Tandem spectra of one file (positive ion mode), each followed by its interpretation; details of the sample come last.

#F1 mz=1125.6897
**above 50% of base peak** 86.096 [C5H12N+], 100.112 [C6H14N+], 128.107 [C7H14NO+], 156.102 [C8H14NO2+], 166.086 [C9H12NO2+]
**10-50%** 224.164 [C13H22NO2+], 256.165 [C12H22N3O3+], 298.212 [C15H28N3O3+], 383.264, 606.385, 1125.689 [C57H93N10O13+ precursor]
**below 10%** 169.133 [C9H17N2O+], 171.112 [C8H15N2O2+], 185.128 [C9H17N2O2+], 225.123 [C11H17N2O3+], 239.138 [C12H19N2O3+], 309.181, 341.217, 366.238 [C19H32N3O4+], 493.301, 595.416, 1108.662 [C57H90N9O13+ (loss of NH3)]
Call: C57H93N10O13+; most likely C57H92N10O13 as [M+H]+. No structure assigned. (p = 0.83). Retention 429 s.
Ranked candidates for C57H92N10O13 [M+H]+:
  0.11 CCC(C)C1C(=O)N(C)C(C(C)CC)C(=O)NCC(=O)N(C)C(C(C)C)C(=O)NC(Cc2ccc(OC)cc2)C(=O)OC(C)C(=O)N2CCCCC2C(=O)N(C)C(C(C)C)C(=O)NC(C(C)C)C(=O)N(C)C(CC(N)=O)C(=O)N1C (in silico)
  0.89 other

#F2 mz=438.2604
**above 50% of base peak** 438.260 [C25H37NNaO4+ precursor]
**10-50%** 227.200 [C14H27O2+]
**below 10%** 57.070 [C4H9+], 69.070 [C5H9+], 71.085 [C5H11+], 81.070 [C6H9+], 83.085 [C6H11+], 85.065 [C5H9O+], 85.101 [C6H13+], 89.060, 95.085 [C7H11+], 107.085 [C8H11+], 109.101 [C8H13+], 119.085 [C9H11+], 121.101 [C9H13+], 159.117 [C12H15+], 161.132 [C12H17+], 222.073 [C9H13NNaO4+], 228.204, 257.189 [C18H25O+], 394.273, 420.252
Call: C25H37NNaO4+; most likely C25H37NO4 as [M+Na]+. No structure assigned. This ion alone may not settle the call. (p = 0.77). Retention 417 s.

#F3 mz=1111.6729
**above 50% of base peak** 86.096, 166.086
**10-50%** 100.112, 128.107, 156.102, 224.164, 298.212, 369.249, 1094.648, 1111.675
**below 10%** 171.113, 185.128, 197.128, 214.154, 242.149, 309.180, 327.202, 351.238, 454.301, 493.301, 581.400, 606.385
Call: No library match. Formula: undetermined. Mass differences fit NH3 to 1094.648. Low-mass fragments fit 171.113 C8H15N2O2+, 156.102 C8H14NO2+, 128.107 C7H14NO+, 100.112 C6H14N+, 86.096 C5H12N+. Possible markers: 86.096 (leucine or isoleucine immonium). Retention 403 s.

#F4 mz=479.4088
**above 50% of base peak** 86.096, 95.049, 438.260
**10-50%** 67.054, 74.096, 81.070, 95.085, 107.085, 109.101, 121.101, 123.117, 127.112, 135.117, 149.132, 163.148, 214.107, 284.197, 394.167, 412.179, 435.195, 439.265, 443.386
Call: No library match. Formula: undetermined. Low-mass fragments fit 163.148 C12H19+, 149.132 C11H17+, 135.117 C10H15+, 127.112 C8H15O+, 123.117 C9H15+, 121.101 C9H13+, 109.101 C8H13+, 107.085 C8H11+, 95.085 C7H11+, 95.049 C6H7O+, 86.096 C5H12N+, 81.070 C6H9+, 74.096 C4H12N+, 67.054 C5H7+. Possible markers: 86.096 (leucine or isoleucine immonium). Retention 440 s.

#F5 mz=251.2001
**above 50% of base peak** 95.049 [C6H7O+], 191.179 [C14H23+ (loss of C2H4O2)]
**10-50%** 67.054 [C5H7+], 69.070 [C5H9+], 81.070 [C6H9+], 93.070 [C7H9+], 95.085 [C7H11+], 107.085 [C8H11+], 109.101 [C8H13+], 121.101 [C9H13+], 135.117 [C10H15+], 137.059 [C8H9O2+], 139.075 [C8H11O2+], 165.054, 183.065, 191.070, 195.117, 201.075, 215.179 [C16H23+ (loss of 2 H2O)], 233.116, 233.190 [C16H25O+ (loss of H2O)], 251.201 [C16H27O2+ precursor]
Call: C16H27O2+; most likely C16H26O2 as [M+H]+. No structure assigned. (p = 0.85). Retention 422 s.
Ranked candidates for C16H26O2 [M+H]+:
  0.46 Sclareolide, CC1(C)CCCC2(C)C1CCC1(C)OC(=O)CC12
  0.10 CC1CCC2C(C)(C)CCCC23OC(=O)CC13C
  0.08 CC1CCC2C(C)(C)CCCC23CC(=O)OC13C
  0.04 C=C1CCC2C(C)(C)CCCC2(C)C1CC(=O)O
  0.32 other

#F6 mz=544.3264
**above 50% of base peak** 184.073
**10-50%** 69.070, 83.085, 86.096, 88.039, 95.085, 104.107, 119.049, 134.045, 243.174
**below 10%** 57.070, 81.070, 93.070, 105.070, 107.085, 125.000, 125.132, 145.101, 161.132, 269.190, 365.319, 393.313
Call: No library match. Formula candidates: C31H46NO7+, score 0.85. Assuming C31H46NO7+: peaks explained: 393.313 C28H41O+, 365.319 C27H41+, 269.190 C19H25O+, 243.174 C17H23O+, 161.132 C12H17+, 145.101 C11H13+, 134.045 C4H8NO4+, 125.132 C9H17+, 119.049 C8H7O+, 107.085 C8H11+, 105.070 C8H9+, 104.107 C5H14NO+, 95.085 C7H11+, 93.070 C7H9+, 88.039 C3H6NO2+, 86.096 C5H12N+, 83.085 C6H11+, 81.070 C6H9+, 69.070 C5H9+, 57.070 C4H9+. Retention 442 s.

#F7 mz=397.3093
**above 50% of base peak** 119.085 [C9H11+], 200.091, 253.195 [C19H25+]
**10-50%** 69.070 [C5H9+], 81.070 [C6H9+], 107.085 [C8H11+], 109.101 [C8H13+], 145.101 [C11H13+], 147.117 [C11H15+], 157.101 [C12H13+], 159.117 [C12H15+], 161.132 [C12H17+], 187.148 [C14H19+], 215.179 [C16H23+], 254.198, 379.298 [C27H39O+ (loss of H2O)], 380.258, 397.309 [C27H41O2+ precursor]
**below 10%** 95.085 [C7H11+], 133.101 [C10H13+], 171.117 [C13H15+], 283.242 [C21H31+]
Call: Ion formula C27H41O2+; adduct and structure open. (p = 0.99). Retention 408 s.
Ranked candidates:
  0.24 diosgenin, CC1CCC2(OC1)OC1CC3C4CC=C5CC(O)CCC5(C)C4CCC3(C)C1C2C as [M+H-H2O]+
  0.07 Spirosta-3,5-diene, CC1CCC2(OC1)OC1CC3C4CC=C5C=CCCC5(C)C4CCC3(C)C1C2C as [M+H]+
  0.04 C=C1C2CC3C(CCC4CC(O)CCC43C)C2CC2OC3(CCC(C)CO3)C(C)C12 as [M+H-H2O]+
  0.04 Chlorogenin, CC1CCC2(OC1)OC1CC3C4CC(O)C5CC(O)CCC5(C)C4CCC3(C)C1C2C as [M+H-2H2O]+
  0.61 other

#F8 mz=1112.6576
**above 50% of base peak** 86.096 [C5H12N+], 100.112 [C6H14N+], 128.107 [C7H14NO+], 156.102 [C8H14NO2+], 166.086 [C9H12NO2+], 298.212 [C15H28N3O3+]
**10-50%** 171.112 [C8H15N2O2+], 185.128 [C9H17N2O2+], 211.144 [C11H19N2O2+], 224.164 [C13H22NO2+], 226.107 [C11H16NO4+], 370.232 [C18H32N3O5+], 384.248 [C19H34N3O5+], 1112.658 [C56H90N9O14+ precursor]
**below 10%** 143.118 [C7H15N2O+], 152.070 [C8H10NO2+], 215.139 [C10H19N2O3+], 257.149 [C12H21N2O4+], 309.180 [C16H25N2O4+], 353.206 [C18H29N2O5+], 493.302, 582.385
Call: Tentatively CCC(C)C1C(=O)N(C)C(C(C)CC)C(=O)NCC(=O)N(C)C(C(C)C)C(=O)NC(Cc2ccc(O)cc2)C(=O)OC(C)C(=O)N2CCCCC2C(=O)N(C)C(C(C)C)C(=O)NC(C(C)C)C(=O)N(C)C(CC(=O)O)C(=O)N1C or a related isomer (C56H89N9O14, [M+H]+). Likely class: Peptidomimetics. (p = 0.53). Retention 424 s.

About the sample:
Sample origin: Alternaria
Mass spectrometer: Q Exactive
Sample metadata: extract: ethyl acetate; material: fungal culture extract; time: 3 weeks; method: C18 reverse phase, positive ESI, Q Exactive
Dataset: Chemical and Genetic Fungal Diversity
MassIVE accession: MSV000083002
